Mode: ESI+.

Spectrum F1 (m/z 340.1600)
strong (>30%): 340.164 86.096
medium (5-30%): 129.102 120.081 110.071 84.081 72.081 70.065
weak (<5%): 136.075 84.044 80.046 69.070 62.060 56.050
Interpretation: Small ions: 110.071 C5H8N3+, 86.096 C5H12N+, 84.081 C5H10N+, 84.044 C4H6NO+, 72.081 C4H10N+, 70.065 C4H8N+. tR 187 s.

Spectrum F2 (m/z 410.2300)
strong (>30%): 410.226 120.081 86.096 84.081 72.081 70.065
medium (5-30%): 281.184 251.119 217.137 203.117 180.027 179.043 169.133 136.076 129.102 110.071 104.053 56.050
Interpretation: Small ions: 136.076 C8H10NO+, 110.071 C5H8N3+, 86.096 C5H12N+, 84.081 C5H10N+, 72.081 C4H10N+, 70.065 C4H8N+, 56.050 C3H6N+. tR 195 s.

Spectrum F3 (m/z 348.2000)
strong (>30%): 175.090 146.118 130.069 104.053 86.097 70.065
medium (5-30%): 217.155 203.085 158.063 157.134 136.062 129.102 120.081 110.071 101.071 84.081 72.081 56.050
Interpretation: Small ions: 157.134 C8H17N2O+, 146.118 C7H16NO2+, 136.062 C5H6N5+, 110.071 C5H8N3+, 101.071 C4H9N2O+, 86.097 C5H12N+, 84.081 C5H10N+, 72.081 C4H10N+, 70.065 C4H8N+, 56.050 C3H6N+. tR 184 s.

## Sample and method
Organism or sample type: Mus musculus
Acquired on: Q Exactive
Extract: methanol-water (1:1)
Method: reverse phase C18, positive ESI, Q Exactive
Material: stomach
Dataset: ABX 3D Mouse Plates 1-16
